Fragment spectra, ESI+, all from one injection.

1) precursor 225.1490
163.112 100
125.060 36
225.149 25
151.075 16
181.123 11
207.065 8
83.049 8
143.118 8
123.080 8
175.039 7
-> C13H21O3+; most likely C13H20O3 as [M+H]+. No structure assigned. Confidence 0.79. Elutes at 183 s.
Assigned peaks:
- 83.049 C5H7O+ (loss of C8H14O2)
- 123.080 C8H11O+ (loss of C5H10O2)
- 125.060 C7H9O2+ (loss of C6H12O)
- 151.075 C9H11O2+ (loss of C4H10O)
- 163.112 C11H15O+ (loss of C2H6O2)
- 181.123 C11H17O2+ (loss of C2H4O)
- 225.149 C13H21O3+ (precursor)

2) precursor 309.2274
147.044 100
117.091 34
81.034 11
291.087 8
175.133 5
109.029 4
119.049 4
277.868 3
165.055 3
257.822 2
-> Tentative composition C15H33O6+. Elutes at 170 s.

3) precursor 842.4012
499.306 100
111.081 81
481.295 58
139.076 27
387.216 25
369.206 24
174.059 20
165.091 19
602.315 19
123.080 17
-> Tentative composition C41H64NO15S+. Confidence 0.69. Elutes at 180 s.
Assigned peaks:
- 111.081 C7H11O+
- 123.080 C8H11O+
- 139.076 C8H11O2+
- 165.091 C10H13O2+
- 174.059 C7H12NO2S+
- 369.206 C23H29O4+
- 387.216 C23H31O5+
- 481.295 C30H41O5+
- 499.306 C30H43O6+

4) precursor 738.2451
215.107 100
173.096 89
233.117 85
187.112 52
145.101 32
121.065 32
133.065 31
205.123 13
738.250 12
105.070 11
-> Fragments with one fitting formula: 145.101 C11H13+, 121.065 C8H9O+, 105.070 C8H9+. Formula candidates: C43H36N3O9+ 0.12. Elutes at 171 s.

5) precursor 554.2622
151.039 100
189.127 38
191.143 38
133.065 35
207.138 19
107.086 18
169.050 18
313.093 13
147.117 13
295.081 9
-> C27H40NO11+; most likely C27H36O11 as [M+NH4]+. No structure assigned. Confidence 0.81. Elutes at 180 s.
Structure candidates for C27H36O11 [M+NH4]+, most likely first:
- 12% COc1cc(C(=O)OCC2OC(OC(C)C=CC3(O)C(C)=CC(=O)CC3(C)C)C(O)C(O)C2O)ccc1O (in silico)
- 3% COc1cc(C(=O)OCC2OC(OC(C)C=CC3C4(C)COC3(C)CC(=O)C4)C(O)C(O)C2O)ccc1O (in silico)
- 85% other
Assigned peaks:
- 107.086 C8H11+
- 133.065 C9H9O+
- 147.117 C11H15+
- 151.039 C8H7O3+
- 169.050 C8H9O4+
- 189.127 C13H17O+
- 191.143 C13H19O+
- 207.138 C13H19O2+
- 295.081 C14H15O7+
- 313.093 C14H17O8+

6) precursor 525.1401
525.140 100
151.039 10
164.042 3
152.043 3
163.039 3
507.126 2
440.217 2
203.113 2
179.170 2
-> No confident match or formula. Elutes at 166 s.

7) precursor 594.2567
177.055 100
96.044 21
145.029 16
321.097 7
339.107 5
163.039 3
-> Fragments with one fitting formula: 96.044 C5H6NO+. Formula candidates: C29H40NO12+ 0.21. Elutes at 179 s.

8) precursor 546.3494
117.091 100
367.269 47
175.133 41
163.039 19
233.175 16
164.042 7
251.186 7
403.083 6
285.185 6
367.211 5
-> C24H52NO12+; most likely C24H48O12 as [M+NH4]+. No structure assigned. A better scan would help confirm this. Confidence 0.87. Elutes at 168 s.
Structure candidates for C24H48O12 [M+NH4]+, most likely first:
- 7% CC(CO)OCC(C)OCC(C)OCC(C)OCC(C)OCC(C)OC1OC(CO)C(O)C(O)C1O (in silico)
- 6% CC(O)COC(C)COC(C)COC(C)COC(C)COC(C)COC1OC(CO)C(O)C(O)C1O (in silico)
- 87% other
Assigned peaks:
- 117.091 C6H13O2+
- 163.039 C9H7O3+
- 175.133 C9H19O3+
- 233.175 C12H25O4+
- 251.186 C12H27O5+
- 285.185 C19H25O2+
- 367.269 C18H39O7+ (loss of C6H13NO5)

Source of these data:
Source: Cucumis melo (melon)
Acquired on: Q Exactive
Study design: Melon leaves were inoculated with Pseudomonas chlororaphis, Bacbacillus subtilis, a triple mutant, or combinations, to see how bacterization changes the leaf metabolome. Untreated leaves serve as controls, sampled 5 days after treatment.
Time: 5 days
Treatment: co-inoculation Pseudomonas chlororaphis 1606 + Bacillus subtilis triple mutant
Material: leaves
Study: bacterized leaves
Tags: Leaves changes after bacterization
Accession: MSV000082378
